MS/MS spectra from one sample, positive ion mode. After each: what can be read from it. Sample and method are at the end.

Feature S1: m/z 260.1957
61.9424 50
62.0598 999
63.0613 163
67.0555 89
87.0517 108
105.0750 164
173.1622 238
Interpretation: Low-mass fragments fit 67.0555 C5H7+, 62.0598 C2H8NO+. Formula: undetermined. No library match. tR 21.8 min.

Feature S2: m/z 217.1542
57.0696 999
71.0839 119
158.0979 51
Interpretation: Ion C10H21N2O3+, likely [M+H]+ of C10H20N2O3; structure open. tR 21.0 min.
Assigned peaks: 71.0839 = C5H11+; 57.0696 = C4H9+

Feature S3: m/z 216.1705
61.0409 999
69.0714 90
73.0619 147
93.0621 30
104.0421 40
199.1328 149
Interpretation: Low-mass fragments fit 69.0714 C5H9+. Formula candidates: C10H22N3O2+, score 0.38. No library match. tR 22.0 min.

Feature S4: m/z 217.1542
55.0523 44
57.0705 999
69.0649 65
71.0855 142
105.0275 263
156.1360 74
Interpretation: Ion formula probably C10H21N2O3+. tR 20.4 min.
Assigned peaks: 105.0275 = C2H5N2O3+; 71.0855 = C5H11+; 57.0705 = C4H9+; 55.0523 = C4H7+

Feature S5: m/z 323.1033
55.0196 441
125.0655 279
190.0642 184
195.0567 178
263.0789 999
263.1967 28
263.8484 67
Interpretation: Ion C18H15N2O4+, likely [M+H]+ of C18H14N2O4; structure open. This scan alone may not settle the call. tR 21.9 min.
Assigned peaks: 263.0789 = C16H11N2O2+ loss of C2H4O2; 195.0567 = C12H7N2O+; 190.0642 = C14H8N+; 55.0196 = C3H3O+

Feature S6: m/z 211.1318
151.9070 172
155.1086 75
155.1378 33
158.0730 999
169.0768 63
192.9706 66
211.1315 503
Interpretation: Formula candidates: C12H19O3+, score 0.15. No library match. tR 21.3 min.

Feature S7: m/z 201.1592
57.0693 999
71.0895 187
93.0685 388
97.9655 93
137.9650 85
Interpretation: Tentatively Valrocemide, CCCC(CCC)C(=O)NCC(N)=O (C10H20N2O2, [M+H]+). Likely class: Carboxylic acids and derivatives. tR 22.7 min.
Assigned peaks: 93.0685 = C7H9+; 57.0693 = C4H9+
Chance of each structure for C10H20N2O2 [M+H]+: 0.60 Valrocemide, CCCC(CCC)C(=O)NCC(N)=O; 0.40 not listed

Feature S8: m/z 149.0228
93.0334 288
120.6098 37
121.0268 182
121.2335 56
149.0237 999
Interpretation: Ion formula probably C8H5O3+. tR 22.4 min.
Assigned peaks: 149.0237 = C8H5O3+ precursor; 121.0268 = C7H5O2+ loss of CO; 93.0334 = C6H5O+ loss of C2O2

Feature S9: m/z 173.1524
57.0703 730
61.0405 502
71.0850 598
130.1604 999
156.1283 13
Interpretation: Ion C10H21O2+, likely [M+H]+ of C10H20O2; structure open. tR 20.1 min.

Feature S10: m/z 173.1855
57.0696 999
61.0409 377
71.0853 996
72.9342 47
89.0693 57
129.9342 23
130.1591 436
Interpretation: Formula: undetermined. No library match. tR 20.2 min.

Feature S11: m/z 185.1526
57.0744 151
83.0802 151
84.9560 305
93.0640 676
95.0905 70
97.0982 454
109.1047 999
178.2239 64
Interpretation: Ion formula probably C11H21O2+. This scan alone may not settle the call. Much of the strong signal is not assigned to this ion. tR 22.5 min.

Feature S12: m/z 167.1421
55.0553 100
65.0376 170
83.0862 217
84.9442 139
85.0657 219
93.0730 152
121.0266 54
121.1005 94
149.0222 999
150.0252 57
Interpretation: Ion formula probably C11H19O+. Much of the strong signal is not assigned to this ion. tR 22.6 min.

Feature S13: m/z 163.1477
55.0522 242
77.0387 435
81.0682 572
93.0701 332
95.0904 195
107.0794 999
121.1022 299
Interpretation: Ion formula probably C12H19+. tR 20.2 min.
Assigned peaks: 121.1022 = C9H13+ loss of C3H6; 93.0701 = C7H9+ loss of C5H10; 81.0682 = C6H9+ loss of C6H10; 77.0387 = C6H5+ loss of C6H14; 55.0522 = C4H7+

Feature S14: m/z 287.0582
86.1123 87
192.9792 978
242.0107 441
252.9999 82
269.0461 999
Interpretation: Precursor loses H2O to 269.0461. Formula candidates: C15H12ClN2O2+, score 0.88. Top candidate: [M+H]+ of C15H11ClN2O2. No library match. tR 20.7 min.

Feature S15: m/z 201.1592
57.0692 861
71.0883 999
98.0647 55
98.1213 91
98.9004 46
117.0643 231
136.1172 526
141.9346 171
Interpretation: Ion formula probably C10H21N2O2+. Much of the strong signal is not assigned to this ion. tR 22.1 min.

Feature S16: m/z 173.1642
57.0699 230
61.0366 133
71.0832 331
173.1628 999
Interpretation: Ion formula probably C9H21N2O+. This scan alone may not settle the call. tR 20.9 min.

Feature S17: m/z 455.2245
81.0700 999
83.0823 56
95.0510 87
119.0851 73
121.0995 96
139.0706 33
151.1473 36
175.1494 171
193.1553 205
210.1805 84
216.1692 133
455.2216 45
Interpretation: Ion formula probably C21H36NaO9+. tR 22.0 min.
Assigned peaks: 455.2216 = C21H36NaO9+ precursor; 193.1553 = C11H22NaO+; 175.1494 = C13H19+; 119.0851 = C9H11+; 81.0700 = C6H9+

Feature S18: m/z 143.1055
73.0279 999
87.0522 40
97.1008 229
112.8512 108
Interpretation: Ion C8H15O2+, likely [M+H]+ of C8H14O2; structure open. tR 21.2 min.
Assigned peaks: 97.1008 = C7H13+ loss of CH2O2; 73.0279 = C3H5O2+ loss of C5H10

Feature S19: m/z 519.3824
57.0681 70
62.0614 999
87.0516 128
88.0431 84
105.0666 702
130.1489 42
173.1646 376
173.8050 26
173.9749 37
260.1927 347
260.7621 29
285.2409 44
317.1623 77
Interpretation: Low-mass fragments fit 62.0614 C2H8NO+, 57.0681 C4H9+. Formula: undetermined. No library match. tR 21.8 min.

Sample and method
Sample origin: Streptomyces sp.
Instrument: 6530A Q-TOF LC/MS
Title: Mexican Actinobacterial Isolates
